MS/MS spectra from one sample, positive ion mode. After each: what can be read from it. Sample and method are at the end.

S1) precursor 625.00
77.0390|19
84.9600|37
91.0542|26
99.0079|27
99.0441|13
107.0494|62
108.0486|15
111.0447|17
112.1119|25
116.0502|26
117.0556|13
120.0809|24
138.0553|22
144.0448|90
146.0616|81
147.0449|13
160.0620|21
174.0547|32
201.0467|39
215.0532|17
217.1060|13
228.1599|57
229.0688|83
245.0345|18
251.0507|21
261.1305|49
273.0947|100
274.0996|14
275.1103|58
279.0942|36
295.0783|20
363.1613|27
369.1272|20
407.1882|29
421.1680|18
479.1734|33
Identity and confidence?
Reads as inorganic or metal-containing ion. This scan alone may not settle the call. Confidence 0.78. Retention 2.7 min.

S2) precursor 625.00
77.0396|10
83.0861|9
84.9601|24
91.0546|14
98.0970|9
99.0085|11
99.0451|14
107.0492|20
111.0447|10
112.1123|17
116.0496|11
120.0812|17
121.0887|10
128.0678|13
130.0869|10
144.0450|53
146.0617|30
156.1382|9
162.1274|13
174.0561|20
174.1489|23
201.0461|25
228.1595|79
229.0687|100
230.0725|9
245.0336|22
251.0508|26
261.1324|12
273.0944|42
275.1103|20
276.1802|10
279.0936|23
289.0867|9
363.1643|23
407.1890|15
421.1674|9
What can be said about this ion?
Reads as inorganic or metal-containing ion. This scan alone may not settle the call. Confidence 0.78. Retention 2.7 min.

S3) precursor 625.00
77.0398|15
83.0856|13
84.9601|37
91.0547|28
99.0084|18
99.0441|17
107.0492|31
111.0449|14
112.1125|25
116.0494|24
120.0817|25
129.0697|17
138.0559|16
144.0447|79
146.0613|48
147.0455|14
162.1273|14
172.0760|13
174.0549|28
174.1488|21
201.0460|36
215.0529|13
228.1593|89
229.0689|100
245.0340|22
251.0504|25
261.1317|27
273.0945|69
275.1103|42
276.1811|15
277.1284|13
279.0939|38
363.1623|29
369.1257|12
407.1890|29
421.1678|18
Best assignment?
Reads as inorganic or metal-containing ion. This scan alone may not settle the call. Confidence 0.78. Retention 2.7 min.

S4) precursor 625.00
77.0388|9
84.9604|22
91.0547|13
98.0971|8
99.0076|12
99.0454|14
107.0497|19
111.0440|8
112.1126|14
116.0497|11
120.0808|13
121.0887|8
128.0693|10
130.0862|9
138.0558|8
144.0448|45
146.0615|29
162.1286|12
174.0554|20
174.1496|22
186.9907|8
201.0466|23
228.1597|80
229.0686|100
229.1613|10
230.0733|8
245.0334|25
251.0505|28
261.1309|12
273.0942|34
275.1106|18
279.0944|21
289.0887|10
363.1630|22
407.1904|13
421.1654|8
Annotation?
Reads as inorganic or metal-containing ion. This scan alone may not settle the call. Confidence 0.78. Retention 2.7 min.

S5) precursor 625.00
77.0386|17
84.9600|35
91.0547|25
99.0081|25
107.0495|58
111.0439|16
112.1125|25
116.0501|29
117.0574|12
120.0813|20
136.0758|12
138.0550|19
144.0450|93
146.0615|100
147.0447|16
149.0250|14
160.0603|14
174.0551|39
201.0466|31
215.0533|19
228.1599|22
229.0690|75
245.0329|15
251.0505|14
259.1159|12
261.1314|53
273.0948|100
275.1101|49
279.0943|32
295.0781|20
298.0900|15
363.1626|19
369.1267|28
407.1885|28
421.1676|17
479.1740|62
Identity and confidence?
Reads as inorganic or metal-containing ion. This scan alone may not settle the call. Confidence 0.78. Retention 2.7 min.

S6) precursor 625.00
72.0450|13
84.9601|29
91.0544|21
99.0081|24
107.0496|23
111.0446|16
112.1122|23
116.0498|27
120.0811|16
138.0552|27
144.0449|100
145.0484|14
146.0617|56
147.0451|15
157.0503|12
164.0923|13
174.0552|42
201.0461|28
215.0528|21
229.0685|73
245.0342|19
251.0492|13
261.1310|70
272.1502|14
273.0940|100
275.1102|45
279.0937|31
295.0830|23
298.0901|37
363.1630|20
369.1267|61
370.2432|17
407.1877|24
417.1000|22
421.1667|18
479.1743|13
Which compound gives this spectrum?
Reads as inorganic or metal-containing ion. This scan alone may not settle the call. Confidence 0.78. Retention 2.7 min.

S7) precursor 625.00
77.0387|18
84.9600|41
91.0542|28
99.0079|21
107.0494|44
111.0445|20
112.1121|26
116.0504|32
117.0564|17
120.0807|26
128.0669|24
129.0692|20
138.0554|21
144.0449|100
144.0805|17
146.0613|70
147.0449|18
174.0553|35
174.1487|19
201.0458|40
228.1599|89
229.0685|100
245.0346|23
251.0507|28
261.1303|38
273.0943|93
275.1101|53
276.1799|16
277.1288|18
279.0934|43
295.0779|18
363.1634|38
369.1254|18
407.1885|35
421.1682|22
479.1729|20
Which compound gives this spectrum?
Reads as inorganic or metal-containing ion. This scan alone may not settle the call. Confidence 0.78. Retention 2.7 min.

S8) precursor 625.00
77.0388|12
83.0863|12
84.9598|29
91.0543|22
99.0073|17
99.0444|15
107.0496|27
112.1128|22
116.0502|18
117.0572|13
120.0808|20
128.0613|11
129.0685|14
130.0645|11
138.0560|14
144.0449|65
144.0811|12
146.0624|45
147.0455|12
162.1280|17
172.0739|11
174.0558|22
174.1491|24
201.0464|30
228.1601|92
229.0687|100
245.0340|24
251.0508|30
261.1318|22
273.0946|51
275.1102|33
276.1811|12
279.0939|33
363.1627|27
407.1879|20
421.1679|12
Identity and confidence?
Reads as inorganic or metal-containing ion. This scan alone may not settle the call. Confidence 0.78. Retention 2.7 min.

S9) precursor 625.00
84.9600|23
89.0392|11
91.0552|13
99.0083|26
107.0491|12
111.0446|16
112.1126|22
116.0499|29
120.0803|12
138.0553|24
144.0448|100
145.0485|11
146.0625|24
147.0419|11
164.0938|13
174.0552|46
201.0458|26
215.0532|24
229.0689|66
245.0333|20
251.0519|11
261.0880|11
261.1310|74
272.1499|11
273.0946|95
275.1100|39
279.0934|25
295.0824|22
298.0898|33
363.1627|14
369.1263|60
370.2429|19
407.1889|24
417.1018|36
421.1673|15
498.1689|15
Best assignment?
Reads as inorganic or metal-containing ion. This scan alone may not settle the call. Confidence 0.78. Retention 2.7 min.

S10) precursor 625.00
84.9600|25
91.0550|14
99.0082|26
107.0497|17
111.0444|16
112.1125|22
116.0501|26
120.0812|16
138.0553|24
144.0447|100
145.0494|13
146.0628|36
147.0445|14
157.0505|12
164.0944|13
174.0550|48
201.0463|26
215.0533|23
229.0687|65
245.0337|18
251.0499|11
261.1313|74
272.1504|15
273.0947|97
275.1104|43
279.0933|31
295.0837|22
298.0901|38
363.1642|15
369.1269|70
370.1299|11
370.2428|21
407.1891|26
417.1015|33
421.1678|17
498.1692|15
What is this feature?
Reads as inorganic or metal-containing ion. This scan alone may not settle the call. Confidence 0.78. Retention 2.7 min.

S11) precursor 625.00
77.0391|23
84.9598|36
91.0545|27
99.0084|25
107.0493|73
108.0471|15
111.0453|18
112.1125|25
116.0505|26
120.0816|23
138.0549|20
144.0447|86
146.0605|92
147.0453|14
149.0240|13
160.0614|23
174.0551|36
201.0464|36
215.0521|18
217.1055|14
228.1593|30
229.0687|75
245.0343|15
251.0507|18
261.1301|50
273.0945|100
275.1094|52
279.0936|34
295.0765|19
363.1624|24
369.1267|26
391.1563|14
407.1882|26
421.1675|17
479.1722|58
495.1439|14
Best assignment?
Reads as inorganic or metal-containing ion. This scan alone may not settle the call. Confidence 0.78. Retention 2.7 min.

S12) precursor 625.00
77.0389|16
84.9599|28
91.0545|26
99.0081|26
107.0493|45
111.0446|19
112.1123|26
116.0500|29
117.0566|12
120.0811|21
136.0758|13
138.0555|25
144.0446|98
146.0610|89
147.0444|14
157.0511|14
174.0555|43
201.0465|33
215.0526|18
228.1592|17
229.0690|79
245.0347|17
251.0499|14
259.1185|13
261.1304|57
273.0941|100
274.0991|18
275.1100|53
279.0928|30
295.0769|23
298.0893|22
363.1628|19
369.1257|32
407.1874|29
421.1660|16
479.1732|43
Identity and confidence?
Reads as inorganic or metal-containing ion. This scan alone may not settle the call. Confidence 0.78. Retention 2.7 min.

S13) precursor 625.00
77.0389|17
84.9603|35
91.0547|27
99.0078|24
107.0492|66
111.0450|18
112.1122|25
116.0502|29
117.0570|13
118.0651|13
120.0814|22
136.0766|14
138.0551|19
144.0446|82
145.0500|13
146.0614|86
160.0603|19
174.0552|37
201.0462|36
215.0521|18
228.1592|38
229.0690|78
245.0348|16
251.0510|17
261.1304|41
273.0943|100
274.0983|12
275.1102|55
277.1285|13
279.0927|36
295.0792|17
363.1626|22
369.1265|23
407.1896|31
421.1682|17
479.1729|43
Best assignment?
Reads as inorganic or metal-containing ion. This scan alone may not settle the call. Confidence 0.78. Retention 2.7 min.

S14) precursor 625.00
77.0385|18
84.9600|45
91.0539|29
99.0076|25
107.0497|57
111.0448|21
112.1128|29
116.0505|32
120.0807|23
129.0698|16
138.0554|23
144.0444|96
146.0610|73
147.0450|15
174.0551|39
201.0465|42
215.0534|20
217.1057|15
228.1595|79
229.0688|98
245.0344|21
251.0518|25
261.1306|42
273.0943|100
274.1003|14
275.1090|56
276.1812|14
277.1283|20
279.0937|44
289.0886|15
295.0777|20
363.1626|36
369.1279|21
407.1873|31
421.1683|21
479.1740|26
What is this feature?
Reads as inorganic or metal-containing ion. This scan alone may not settle the call. Confidence 0.78. Retention 2.7 min.

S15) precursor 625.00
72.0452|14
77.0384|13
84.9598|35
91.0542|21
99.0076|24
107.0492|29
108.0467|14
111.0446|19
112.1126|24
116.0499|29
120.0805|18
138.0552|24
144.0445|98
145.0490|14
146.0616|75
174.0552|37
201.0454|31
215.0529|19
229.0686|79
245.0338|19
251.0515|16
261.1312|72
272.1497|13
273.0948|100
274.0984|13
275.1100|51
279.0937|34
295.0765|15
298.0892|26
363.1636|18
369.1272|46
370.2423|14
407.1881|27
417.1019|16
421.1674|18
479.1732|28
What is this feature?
Reads as inorganic or metal-containing ion. This scan alone may not settle the call. Confidence 0.78. Retention 2.7 min.

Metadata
Source given for the study: cover crops
Preparation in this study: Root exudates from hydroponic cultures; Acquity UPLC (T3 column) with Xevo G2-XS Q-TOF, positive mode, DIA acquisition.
Run details: method: UPLC T3 column, positive mode, Q-TOF DIA; material: root exudate; setting: hydroponic
Study: CoverCrop RootExudates LCMS/MS DIA
MassIVE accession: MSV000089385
